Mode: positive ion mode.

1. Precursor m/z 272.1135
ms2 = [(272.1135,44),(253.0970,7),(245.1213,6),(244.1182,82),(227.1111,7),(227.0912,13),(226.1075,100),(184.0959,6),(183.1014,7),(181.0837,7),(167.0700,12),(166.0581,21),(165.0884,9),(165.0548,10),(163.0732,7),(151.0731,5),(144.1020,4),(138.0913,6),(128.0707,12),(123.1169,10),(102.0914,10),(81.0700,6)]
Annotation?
Ion C12H18NO6+, likely [M+H]+ of C12H17NO6; structure open. This scan alone may not settle the call. RT = 2.8 min.
Fragment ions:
- 81.0700 C6H9+ (loss of C6H9NO6)
- 102.0914 C5H12NO+ (loss of C7H6O5)
- 123.1169 C9H15+ (loss of C3H3NO6)
- 128.0707 C6H10NO2+ (loss of C6H8O4)
- 138.0913 C8H12NO+ (loss of C4H6O5)
- 144.1020 C7H14NO2+ (loss of C5H4O4)
- 165.0548 C9H9O3+ (loss of C3H9NO3)
- 167.0700 C9H11O3+ (loss of C3H7NO3)
- 183.1014 C10H15O3+ (loss of C2H3NO3)
- 226.1075 C11H16NO4+ (loss of CH2O2)
- 227.0912 C11H15O5+ (loss of CH3NO)
- 244.1182 C11H18NO5+ (loss of CO)
- 272.1135 C12H18NO6+ (precursor)

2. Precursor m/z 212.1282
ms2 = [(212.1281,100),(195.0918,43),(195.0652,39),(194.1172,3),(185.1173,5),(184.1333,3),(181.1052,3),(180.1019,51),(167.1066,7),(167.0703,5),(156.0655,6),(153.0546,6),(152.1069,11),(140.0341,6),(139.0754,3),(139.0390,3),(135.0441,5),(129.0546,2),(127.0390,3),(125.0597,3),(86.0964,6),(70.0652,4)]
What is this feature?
Ion C11H18NO3+, likely [M+H]+ of C11H17NO3; structure open. RT = 2.9 min.
Fragment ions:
- 70.0652 C4H8N+ (loss of C7H10O3)
- 86.0964 C5H12N+ (loss of C6H6O3)
- 125.0597 C7H9O2+ (loss of C4H9NO)
- 127.0390 C6H7O3+ (loss of C5H11N)
- 129.0546 C6H9O3+ (loss of C5H9N)
- 135.0441 C8H7O2+ (loss of C3H11NO)
- 139.0390 C7H7O3+ (loss of C4H11N)
- 139.0754 C8H11O2+ (loss of C3H7NO)
- 140.0341 C6H6NO3+ (loss of C5H12)
- 152.1069 C9H14NO+ (loss of C2H4O2)
- 153.0546 C8H9O3+ (loss of C3H9N)
- 156.0655 C7H10NO3+ (loss of C4H8)
- 167.0703 C9H11O3+ (loss of C2H7N)
- 167.1066 C10H15O2+ (loss of CH3NO)
- 180.1019 C10H14NO2+ (loss of CH4O)
- 184.1333 C10H18NO2+ (loss of CO)
- 185.1173 C10H17O3+ (loss of HCN)
- 194.1172 C11H16NO2+ (loss of H2O)
- 212.1281 C11H18NO3+ (precursor)

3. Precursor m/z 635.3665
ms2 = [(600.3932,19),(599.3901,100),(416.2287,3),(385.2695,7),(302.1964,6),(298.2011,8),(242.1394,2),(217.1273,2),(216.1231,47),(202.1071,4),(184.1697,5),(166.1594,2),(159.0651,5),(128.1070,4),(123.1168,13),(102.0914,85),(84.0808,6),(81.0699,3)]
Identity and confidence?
Mass differences fit HCl to 599.3901. Low-mass fragments fit 123.1168 C9H15+, 102.0914 C5H12NO+, 84.0808 C5H10N+. RT = 2.9 min

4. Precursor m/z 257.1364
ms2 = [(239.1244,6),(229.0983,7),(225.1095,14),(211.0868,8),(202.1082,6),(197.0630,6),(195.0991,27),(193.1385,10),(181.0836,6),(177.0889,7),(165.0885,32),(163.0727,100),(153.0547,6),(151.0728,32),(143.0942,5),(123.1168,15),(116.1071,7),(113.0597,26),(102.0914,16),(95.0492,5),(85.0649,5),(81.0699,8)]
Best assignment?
Mass differences fit CH4O to 225.1095. Low-mass fragments fit 123.1168 C9H15+, 116.1071 C6H14NO+, 113.0597 C6H9O2+, 102.0914 C5H12NO+, 95.0492 C6H7O+, 85.0649 C5H9O+, 81.0699 C6H9+. RT = 2.9 min

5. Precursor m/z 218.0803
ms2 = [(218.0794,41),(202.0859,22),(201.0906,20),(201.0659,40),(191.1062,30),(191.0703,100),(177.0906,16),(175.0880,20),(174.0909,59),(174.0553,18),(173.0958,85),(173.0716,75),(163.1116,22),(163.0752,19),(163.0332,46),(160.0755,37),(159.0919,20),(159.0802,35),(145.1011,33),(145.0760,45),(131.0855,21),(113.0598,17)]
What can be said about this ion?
Best ion formula, uncertain: C12H12NO3+. This scan alone may not settle the call. Much of the strong signal is not assigned to this ion. RT = 2.9 min

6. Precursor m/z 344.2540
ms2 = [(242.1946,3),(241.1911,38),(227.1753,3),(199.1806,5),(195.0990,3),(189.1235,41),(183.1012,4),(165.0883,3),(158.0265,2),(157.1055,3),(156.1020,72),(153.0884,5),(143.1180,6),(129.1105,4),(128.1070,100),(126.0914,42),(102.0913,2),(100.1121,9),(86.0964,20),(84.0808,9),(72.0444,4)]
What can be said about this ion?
Best ion formula, uncertain: C17H34N3O4+. RT = 2.9 min.
Fragment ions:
- 72.0444 C3H6NO+
- 84.0808 C5H10N+
- 86.0964 C5H12N+
- 100.1121 C6H14N+
- 126.0914 C7H12NO+
- 128.1070 C7H14NO+
- 143.1180 C7H15N2O+
- 156.1020 C8H14NO2+ (loss of C9H20N2O2)
- 189.1235 C8H17N2O3+ (loss of C9H17NO)
- 199.1806 C11H23N2O+ (loss of C6H11NO3)
- 241.1911 C13H25N2O2+ (loss of C4H9NO2)

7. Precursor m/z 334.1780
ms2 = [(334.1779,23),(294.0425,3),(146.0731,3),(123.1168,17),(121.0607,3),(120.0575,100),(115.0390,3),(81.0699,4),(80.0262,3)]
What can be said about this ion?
Ion C16H29ClNO4+, likely [M+H]+ of C16H28ClNO4; structure open. RT = 2.9 min.
Possible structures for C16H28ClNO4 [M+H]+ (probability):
- CC1(C)CC(OC(=O)CCCC(=O)O)CC(C)(C)N1CCCl (in silico): 0.14
- something else: 0.86
Fragment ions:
- 120.0575 C5H11ClN+
- 123.1168 C9H15+
- 334.1779 C16H29ClNO4+ (precursor)

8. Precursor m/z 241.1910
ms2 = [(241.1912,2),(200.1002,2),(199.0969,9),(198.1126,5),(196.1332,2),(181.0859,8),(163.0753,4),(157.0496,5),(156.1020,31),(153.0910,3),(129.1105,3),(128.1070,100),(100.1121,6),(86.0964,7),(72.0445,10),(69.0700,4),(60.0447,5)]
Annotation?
Best ion formula, uncertain: C13H25N2O2+. RT = 2.9 min.
Fragment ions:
- 60.0447 C2H6NO+ (loss of C11H19NO)
- 69.0700 C5H9+ (loss of C8H16N2O2)
- 72.0445 C3H6NO+ (loss of C10H19NO)
- 86.0964 C5H12N+ (loss of C8H13NO2)
- 100.1121 C6H14N+ (loss of C7H11NO2)
- 128.1070 C7H14NO+ (loss of C6H11NO)
- 156.1020 C8H14NO2+ (loss of C5H11N)
- 241.1912 C13H25N2O2+ (precursor)

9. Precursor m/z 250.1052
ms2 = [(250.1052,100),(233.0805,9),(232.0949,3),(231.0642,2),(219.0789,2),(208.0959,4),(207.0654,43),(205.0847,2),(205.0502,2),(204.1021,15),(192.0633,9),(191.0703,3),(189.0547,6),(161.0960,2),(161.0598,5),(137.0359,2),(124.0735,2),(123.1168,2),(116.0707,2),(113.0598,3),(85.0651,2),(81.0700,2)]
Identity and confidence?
Best ion formula, uncertain: C11H17NNaO4+. This scan alone may not settle the call. RT = 2.9 min

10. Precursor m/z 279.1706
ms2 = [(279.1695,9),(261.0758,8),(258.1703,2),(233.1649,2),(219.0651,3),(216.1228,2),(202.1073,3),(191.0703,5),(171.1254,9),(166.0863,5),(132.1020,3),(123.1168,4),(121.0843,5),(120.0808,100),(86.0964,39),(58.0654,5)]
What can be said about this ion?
Tentatively H-Phe-Leu-OH, CC(C)CC(NC(=O)C(N)Cc1ccccc1)C(=O)O or a related isomer (C15H22N2O3, [M+H]+). RT = 2.9 min.
Fragment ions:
- 58.0654 C3H8N+
- 86.0964 C5H12N+ (loss of C10H11NO3)
- 120.0808 C8H10N+ (loss of C7H13NO3)
- 123.1168 C9H15+ (loss of C6H8N2O3)
- 166.0863 C9H12NO2+ (loss of C6H11NO)
- 191.0703 C11H11O3+ (loss of C4H12N2)
- 279.1695 C15H23N2O3+ (precursor)

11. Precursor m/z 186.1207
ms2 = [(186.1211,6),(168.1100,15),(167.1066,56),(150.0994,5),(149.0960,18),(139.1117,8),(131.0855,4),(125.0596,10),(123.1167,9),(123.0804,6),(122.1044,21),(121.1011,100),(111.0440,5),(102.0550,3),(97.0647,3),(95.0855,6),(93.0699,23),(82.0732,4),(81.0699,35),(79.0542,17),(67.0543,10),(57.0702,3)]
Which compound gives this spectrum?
Ion C10H17O3+, likely [M+H]+ of C10H16O3; structure open. What was isolated is the M+1 isotope of that ion. RT = 2.9 min

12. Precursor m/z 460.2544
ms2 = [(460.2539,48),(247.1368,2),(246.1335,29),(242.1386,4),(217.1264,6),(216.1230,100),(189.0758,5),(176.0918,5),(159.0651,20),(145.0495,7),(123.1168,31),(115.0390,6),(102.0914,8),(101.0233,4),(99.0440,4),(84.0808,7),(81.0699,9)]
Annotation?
Best ion formula, uncertain: C22H38NO9+. RT = 2.9 min.
Fragment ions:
- 81.0699 C6H9+
- 84.0808 C5H10N+
- 99.0440 C5H7O2+
- 102.0914 C5H12NO+
- 115.0390 C5H7O3+
- 123.1168 C9H15+
- 145.0495 C6H9O4+
- 159.0651 C7H11O4+
- 176.0918 C7H14NO4+
- 189.0758 C8H13O5+
- 216.1230 C10H18NO4+
- 242.1386 C12H20NO4+
- 246.1335 C11H20NO5+
- 460.2539 C22H38NO9+ (precursor)

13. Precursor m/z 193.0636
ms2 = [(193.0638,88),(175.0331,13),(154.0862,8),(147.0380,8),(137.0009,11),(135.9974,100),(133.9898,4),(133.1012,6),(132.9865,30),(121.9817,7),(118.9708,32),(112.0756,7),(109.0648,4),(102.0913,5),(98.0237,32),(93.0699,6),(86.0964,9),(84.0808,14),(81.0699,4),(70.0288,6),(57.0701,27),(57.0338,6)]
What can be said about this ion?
Low-mass fragments fit 112.0756 C6H10NO+, 102.0913 C5H12NO+, 86.0964 C5H12N+, 84.0808 C5H10N+, 70.0288 C3H4NO+, 57.0701 C4H9+, 57.0338 C3H5O+. RT = 2.9 min

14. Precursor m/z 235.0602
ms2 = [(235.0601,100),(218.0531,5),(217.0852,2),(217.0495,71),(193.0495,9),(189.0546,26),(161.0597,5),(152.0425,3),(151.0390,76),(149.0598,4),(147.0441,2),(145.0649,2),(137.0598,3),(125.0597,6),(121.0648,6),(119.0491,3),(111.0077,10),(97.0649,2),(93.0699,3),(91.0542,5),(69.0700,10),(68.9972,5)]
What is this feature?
Ion C12H11O5+, likely [M+H]+ of C12H10O5; structure open. RT = 3.0 min.
Possible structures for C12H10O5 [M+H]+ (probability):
- 6-(2,4-dihydroxy-6-methylphenyl)-4-hydroxypyran-2-one, Cc1cc(O)cc(O)c1-c1cc(O)cc(=O)o1: 0.37
- 3-acetyl-4,7-dihydroxy-5-methylchromen-2-one, CC(=O)c1c(O)c2c(C)cc(O)cc2oc1=O: 0.12
- 6-[(3,5-dihydroxyphenyl)methyl]-4-hydroxypyran-2-one, O=c1cc(O)cc(Cc2cc(O)cc(O)c2)o1: 0.03
- something else: 0.48
Fragment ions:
- 68.9972 C3HO2+ (loss of C9H10O3)
- 91.0542 C7H7+ (loss of C5H4O5)
- 111.0077 C5H3O3+ (loss of C7H8O2)
- 121.0648 C8H9O+ (loss of C4H2O4)
- 149.0598 C9H9O2+ (loss of C3H2O3)
- 151.0390 C8H7O3+ (loss of C4H4O2)
- 161.0597 C10H9O2+ (loss of C2H2O3)
- 189.0546 C11H9O3+ (loss of CH2O2)
- 193.0495 C10H9O4+ (loss of C2H2O)
- 217.0495 C12H9O4+ (loss of H2O)
- 235.0601 C12H11O5+ (precursor)

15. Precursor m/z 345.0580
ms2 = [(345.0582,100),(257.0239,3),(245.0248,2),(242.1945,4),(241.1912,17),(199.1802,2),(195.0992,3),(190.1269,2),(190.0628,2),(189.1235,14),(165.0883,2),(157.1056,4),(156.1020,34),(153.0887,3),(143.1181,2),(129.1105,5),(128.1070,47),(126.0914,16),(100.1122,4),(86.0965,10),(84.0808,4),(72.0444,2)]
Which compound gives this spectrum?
Low-mass fragments fit 128.1070 C7H14NO+, 126.0914 C7H12NO+, 100.1122 C6H14N+, 86.0965 C5H12N+, 84.0808 C5H10N+. RT = 3.0 min

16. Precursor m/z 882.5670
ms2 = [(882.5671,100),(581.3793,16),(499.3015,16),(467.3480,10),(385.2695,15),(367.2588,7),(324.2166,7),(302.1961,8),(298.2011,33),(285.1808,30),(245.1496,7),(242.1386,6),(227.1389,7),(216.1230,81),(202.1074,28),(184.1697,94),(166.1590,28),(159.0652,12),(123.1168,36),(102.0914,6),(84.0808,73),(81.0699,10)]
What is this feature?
Low-mass fragments fit 166.1590 C11H20N+, 159.0652 C7H11O4+, 123.1168 C9H15+, 102.0914 C5H12NO+, 84.0808 C5H10N+, 81.0699 C6H9+. RT = 3.0 min

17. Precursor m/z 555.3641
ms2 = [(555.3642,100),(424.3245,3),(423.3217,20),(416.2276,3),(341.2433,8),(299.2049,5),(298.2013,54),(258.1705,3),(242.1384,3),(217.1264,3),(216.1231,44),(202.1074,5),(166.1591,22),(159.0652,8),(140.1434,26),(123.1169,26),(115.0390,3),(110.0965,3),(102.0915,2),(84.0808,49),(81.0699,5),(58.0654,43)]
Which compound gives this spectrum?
Ion C29H51N2O8+, likely [M+H]+ of C29H50N2O8; structure open. RT = 3.0 min.
Fragment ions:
- 58.0654 C3H8N+
- 81.0699 C6H9+
- 84.0808 C5H10N+
- 102.0915 C5H12NO+
- 110.0965 C7H12N+
- 115.0390 C5H7O3+
- 123.1169 C9H15+
- 140.1434 C9H18N+
- 159.0652 C7H11O4+
- 166.1591 C11H20N+
- 202.1074 C9H16NO4+
- 216.1231 C10H18NO4+
- 242.1384 C12H20NO4+
- 258.1705 C13H24NO4+
- 298.2013 C16H28NO4+
- 341.2433 C18H33N2O4+
- 416.2276 C20H34NO8+ (loss of C9H17N)
- 423.3217 C24H43N2O4+ (loss of C5H8O4)
- 555.3642 C29H51N2O8+ (precursor)

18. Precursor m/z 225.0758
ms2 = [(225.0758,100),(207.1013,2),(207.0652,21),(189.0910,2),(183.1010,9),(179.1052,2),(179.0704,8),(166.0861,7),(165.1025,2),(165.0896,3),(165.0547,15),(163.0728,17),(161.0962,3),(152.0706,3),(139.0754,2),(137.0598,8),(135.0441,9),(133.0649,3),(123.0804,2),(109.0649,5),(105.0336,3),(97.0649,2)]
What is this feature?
Ion C11H13O5+, likely [M+H]+ of C11H12O5; structure open. RT = 3.0 min.
Fragment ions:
- 97.0649 C6H9O+ (loss of C5H4O4)
- 105.0336 C7H5O+ (loss of C4H8O4)
- 109.0649 C7H9O+ (loss of C4H4O4)
- 123.0804 C8H11O+ (loss of C3H2O4)
- 133.0649 C9H9O+ (loss of C2H4O4)
- 135.0441 C8H7O2+ (loss of C3H6O3)
- 137.0598 C8H9O2+ (loss of C3H4O3)
- 139.0754 C8H11O2+ (loss of C3H2O3)
- 165.0547 C9H9O3+ (loss of C2H4O2)
- 179.0704 C10H11O3+ (loss of CH2O2)
- 207.0652 C11H11O4+ (loss of H2O)
- 225.0758 C11H13O5+ (precursor)

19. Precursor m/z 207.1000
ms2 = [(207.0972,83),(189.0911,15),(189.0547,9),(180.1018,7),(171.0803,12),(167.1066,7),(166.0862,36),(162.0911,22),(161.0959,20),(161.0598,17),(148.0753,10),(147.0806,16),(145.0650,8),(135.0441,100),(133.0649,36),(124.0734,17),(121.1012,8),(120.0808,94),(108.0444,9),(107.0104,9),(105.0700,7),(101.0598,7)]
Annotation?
Low-mass fragments fit 121.1012 C9H13+, 105.0700 C8H9+, 101.0598 C5H9O2+. RT = 3.0 min

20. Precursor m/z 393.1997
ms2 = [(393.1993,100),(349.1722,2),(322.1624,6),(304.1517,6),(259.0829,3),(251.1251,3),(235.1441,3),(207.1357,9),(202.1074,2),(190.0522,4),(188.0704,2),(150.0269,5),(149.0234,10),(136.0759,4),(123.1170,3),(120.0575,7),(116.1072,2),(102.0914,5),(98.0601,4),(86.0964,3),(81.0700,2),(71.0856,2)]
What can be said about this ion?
Best ion formula, uncertain: C18H30N2NaO6+. This scan alone may not settle the call. RT = 3.0 min.
Fragment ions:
- 71.0856 C5H11+
- 81.0700 C6H9+
- 86.0964 C5H12N+
- 98.0601 C5H8NO+
- 102.0914 C5H12NO+
- 116.1072 C6H14NO+
- 120.0575 C8H8O+•
- 123.1170 C9H15+
- 136.0759 C8H10NO+
- 149.0234 C8H5O3+
- 188.0704 C11H10NO2+
- 202.1074 C9H16NO4+ (loss of C9H14NNaO2)
- 207.1357 C11H20NaO2+ (loss of C7H10N2O4)
- 235.1441 C13H19N2O2+ (loss of C5H11NaO4)
- 251.1251 C12H20NaO4+ (loss of C6H10N2O2)
- 304.1517 C15H23NNaO4+ (loss of C3H7NO2)
- 322.1624 C15H25NNaO5+ (loss of C3H5NO)
- 393.1993 C18H30N2NaO6+ (precursor)

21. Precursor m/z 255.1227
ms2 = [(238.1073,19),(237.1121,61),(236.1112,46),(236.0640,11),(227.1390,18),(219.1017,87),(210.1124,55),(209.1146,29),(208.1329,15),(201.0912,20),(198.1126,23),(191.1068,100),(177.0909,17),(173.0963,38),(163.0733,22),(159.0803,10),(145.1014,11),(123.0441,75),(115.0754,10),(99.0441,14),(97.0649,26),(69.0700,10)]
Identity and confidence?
Mass differences fit H2O to 237.1121, 2 H2O to 219.1017, 3 H2O to 201.0912, CH2O2 + H2O to 191.1068. Ranked ion formulas (unconfirmed): C13H19O5+ (score 0.90, explains 59%). The first would be C13H18O5 as [M+H]+. Under C13H19O5+: peaks explained: 237.1121 C13H17O4+, 219.1017 C13H15O3+, 201.0912 C13H13O2+, 191.1068 C12H15O2+, 177.0909 C11H13O2+, 173.0963 C12H13O+, 159.0803 C11H11O+, 145.1014 C11H13+, 123.0441 C7H7O2+, 115.0754 C6H11O2+, 99.0441 C5H7O2+, 97.0649 C6H9O+, 69.0700 C5H9+. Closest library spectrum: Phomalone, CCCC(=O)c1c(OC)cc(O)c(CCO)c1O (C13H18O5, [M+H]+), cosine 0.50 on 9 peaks; too weak to name it. RT = 3.0 min

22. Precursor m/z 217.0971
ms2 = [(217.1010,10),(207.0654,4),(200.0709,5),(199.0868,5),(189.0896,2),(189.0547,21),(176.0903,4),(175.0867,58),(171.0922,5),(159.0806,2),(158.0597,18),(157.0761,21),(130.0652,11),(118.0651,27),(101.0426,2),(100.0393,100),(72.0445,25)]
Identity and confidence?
Likely N-Acetyl-beta-oxotryptamine, CC(=O)NCC(=O)c1c[nH]c2ccccc12 (C12H12N2O2, [M+H]+). RT = 3.0 min.
Possible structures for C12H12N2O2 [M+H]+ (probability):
- N-Acetyl-beta-oxotryptamine, CC(=O)NCC(=O)c1c[nH]c2ccccc12: 0.70
- N-[(1S)-1-(1H-indol-3-yl)-2-oxoethyl]acetamide, CC(=O)NC(C=O)c1c[nH]c2ccccc12: 0.04
- something else: 0.26
Fragment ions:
- 72.0445 C3H6NO+ (loss of C9H7NO)
- 100.0393 C4H6NO2+ (loss of C8H7N)
- 118.0651 C8H8N+ (loss of C4H5NO2)
- 130.0652 C9H8N+ indolylmethyl (quinolinium)
- 157.0761 C10H9N2+ (loss of C2H4O2)
- 158.0597 C10H8NO+ (loss of C2H5NO)
- 171.0922 C11H11N2+ (loss of CH2O2)
- 175.0867 C10H11N2O+ (loss of C2H2O)
- 199.0868 C12H11N2O+ (loss of H2O)
- 200.0709 C12H10NO2+ (loss of NH3)

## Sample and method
Acquired on: Q Exactive
Preparation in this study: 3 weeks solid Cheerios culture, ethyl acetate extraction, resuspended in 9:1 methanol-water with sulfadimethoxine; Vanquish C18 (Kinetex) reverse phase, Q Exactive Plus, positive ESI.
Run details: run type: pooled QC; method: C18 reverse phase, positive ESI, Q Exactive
Title: Chemical and Genetic Fungal Diversity
